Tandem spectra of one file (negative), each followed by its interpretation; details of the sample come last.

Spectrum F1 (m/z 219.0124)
133.0118 (100, C4H5O5- loss of C3H2O3), 134.0143 (3), 142.9957 (4), 173.0063 (4, C6H5O6- loss of CH2O2), 173.0423 (6), 219.0124 (2, C7H7O8- (precursor))
Interpretation: Ion formula probably C7H7O8-. Confidence 0.89.

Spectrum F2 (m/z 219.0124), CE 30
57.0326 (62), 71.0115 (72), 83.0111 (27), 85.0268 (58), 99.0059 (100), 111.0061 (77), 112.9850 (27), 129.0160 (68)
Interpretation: Ion formula probably C7H7O8-. A better scan would help confirm this. Some main peaks are unassigned, so the spectrum may be mixed.

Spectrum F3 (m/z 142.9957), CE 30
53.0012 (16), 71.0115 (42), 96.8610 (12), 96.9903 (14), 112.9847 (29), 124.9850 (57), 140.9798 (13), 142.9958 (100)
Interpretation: Likely inorganic or metal-containing ion. A better scan would help confirm this. Confidence 0.78.

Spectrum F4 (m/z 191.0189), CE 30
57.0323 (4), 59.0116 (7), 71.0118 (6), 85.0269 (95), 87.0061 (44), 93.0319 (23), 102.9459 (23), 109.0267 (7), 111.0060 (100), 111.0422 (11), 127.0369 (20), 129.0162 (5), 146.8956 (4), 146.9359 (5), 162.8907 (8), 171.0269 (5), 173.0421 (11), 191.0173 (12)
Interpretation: Ion formula probably C6H7O7-. This spectrum alone may not be enough to confirm it.

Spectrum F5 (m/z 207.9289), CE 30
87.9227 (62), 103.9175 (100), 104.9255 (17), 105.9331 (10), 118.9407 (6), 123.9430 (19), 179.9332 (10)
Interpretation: Likely inorganic or metal-containing ion. Confidence 0.80.

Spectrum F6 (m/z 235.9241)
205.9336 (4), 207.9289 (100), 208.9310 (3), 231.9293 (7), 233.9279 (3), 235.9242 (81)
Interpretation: Likely inorganic or metal-containing ion. Confidence 0.80.

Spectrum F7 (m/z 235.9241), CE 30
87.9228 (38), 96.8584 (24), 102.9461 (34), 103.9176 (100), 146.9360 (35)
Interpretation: Likely inorganic or metal-containing ion. Confidence 0.80.

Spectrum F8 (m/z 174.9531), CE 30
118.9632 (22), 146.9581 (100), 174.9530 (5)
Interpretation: Probably not a sample metabolite as such: calcium adduct ion, CaC3H3O6-. Confidence 0.89.

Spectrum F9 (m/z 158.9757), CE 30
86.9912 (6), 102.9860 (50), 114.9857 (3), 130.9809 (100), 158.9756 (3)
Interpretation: Probably not a sample metabolite as such: magnesium adduct ion, MgC3H3O6-. Confidence 0.86.

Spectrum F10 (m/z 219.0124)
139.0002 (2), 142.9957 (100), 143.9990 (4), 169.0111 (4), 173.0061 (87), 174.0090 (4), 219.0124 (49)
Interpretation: Mass differences fit CH2O2 to 173.0061. Ranked ion formulas (unconfirmed): C11H7O3S- 0.46.

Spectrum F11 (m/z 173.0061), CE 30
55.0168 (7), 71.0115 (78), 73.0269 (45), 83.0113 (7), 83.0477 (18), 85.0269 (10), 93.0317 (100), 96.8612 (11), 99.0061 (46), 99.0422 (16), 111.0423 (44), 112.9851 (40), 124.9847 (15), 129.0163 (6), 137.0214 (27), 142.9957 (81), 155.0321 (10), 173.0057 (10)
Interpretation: Mass differences fit CH2O to 142.9957, C2H4O2 to 112.9851, C2H2O3 to 99.0061.

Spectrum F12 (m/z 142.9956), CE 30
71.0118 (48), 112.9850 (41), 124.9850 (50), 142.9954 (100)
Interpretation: Likely inorganic or metal-containing ion. Confidence 0.80.

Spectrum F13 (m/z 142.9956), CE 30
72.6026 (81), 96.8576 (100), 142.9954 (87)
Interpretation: Likely inorganic or metal-containing ion. A better scan would help confirm this. Confidence 0.78.

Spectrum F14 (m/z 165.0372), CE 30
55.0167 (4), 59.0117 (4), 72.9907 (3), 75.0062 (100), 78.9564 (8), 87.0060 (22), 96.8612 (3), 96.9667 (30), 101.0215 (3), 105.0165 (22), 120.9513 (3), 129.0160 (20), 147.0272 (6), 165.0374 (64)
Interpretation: Mass differences fit 2 H2O to 129.0160, C2H4O2 to 105.0165.

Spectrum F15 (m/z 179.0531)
146.0428 (26), 161.0421 (7, C10H9S- loss of H2O), 165.0373 (68, C9H9OS- loss of CH2), 166.0403 (3), 179.0531 (100, C10H11OS- (precursor))
Interpretation: C10H11OS-; most likely C10H12OS as [M-H]-. No structure assigned. Confidence 0.78.

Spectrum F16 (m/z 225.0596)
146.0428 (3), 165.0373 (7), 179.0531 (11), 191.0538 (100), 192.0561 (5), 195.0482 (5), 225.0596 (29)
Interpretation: Ion formula probably C7H13O8-. Some main peaks are unassigned, so the spectrum may be mixed.

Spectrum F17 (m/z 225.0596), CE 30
96.8625 (11), 161.0420 (23), 179.0534 (100, C6H11O6- loss of CH2O2)
Interpretation: Composition C7H13O8-; not identified further. Confidence 0.94.

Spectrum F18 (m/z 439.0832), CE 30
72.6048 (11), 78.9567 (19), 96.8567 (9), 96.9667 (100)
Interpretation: Likely inorganic or metal-containing ion. A better scan would help confirm this. Confidence 0.78.

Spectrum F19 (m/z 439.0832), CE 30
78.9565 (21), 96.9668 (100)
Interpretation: Likely inorganic or metal-containing ion. A better scan would help confirm this. Confidence 0.78.

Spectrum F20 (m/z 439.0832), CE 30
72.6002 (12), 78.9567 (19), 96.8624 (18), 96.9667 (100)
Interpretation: Likely inorganic or metal-containing ion. Confidence 0.80.

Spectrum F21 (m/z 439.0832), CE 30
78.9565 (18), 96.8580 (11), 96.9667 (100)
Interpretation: Likely inorganic or metal-containing ion. A better scan would help confirm this. Confidence 0.78.

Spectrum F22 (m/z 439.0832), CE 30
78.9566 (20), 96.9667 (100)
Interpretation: Likely inorganic or metal-containing ion. A better scan would help confirm this. Confidence 0.78.

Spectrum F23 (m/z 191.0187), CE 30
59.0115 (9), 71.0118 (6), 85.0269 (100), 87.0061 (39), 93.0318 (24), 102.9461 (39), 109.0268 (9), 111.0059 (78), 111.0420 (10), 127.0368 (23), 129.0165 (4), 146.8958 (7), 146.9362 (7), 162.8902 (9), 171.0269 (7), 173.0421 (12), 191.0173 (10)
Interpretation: Ion formula probably C6H7O7-. This spectrum alone may not be enough to confirm it.

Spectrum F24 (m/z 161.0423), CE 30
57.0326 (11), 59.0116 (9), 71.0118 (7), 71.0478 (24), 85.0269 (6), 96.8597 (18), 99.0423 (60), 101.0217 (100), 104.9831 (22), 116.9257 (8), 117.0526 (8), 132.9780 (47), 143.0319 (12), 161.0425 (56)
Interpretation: Mass differences fit H2O to 143.0319, C2H4O2 to 101.0217.

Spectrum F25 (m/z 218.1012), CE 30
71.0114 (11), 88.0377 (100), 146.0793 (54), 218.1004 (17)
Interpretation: C9H17NO5, seen as [M-H]-; assigned to pantothenic acid, CC(C)(CO)C(O)C(=O)NCCC(=O)O.
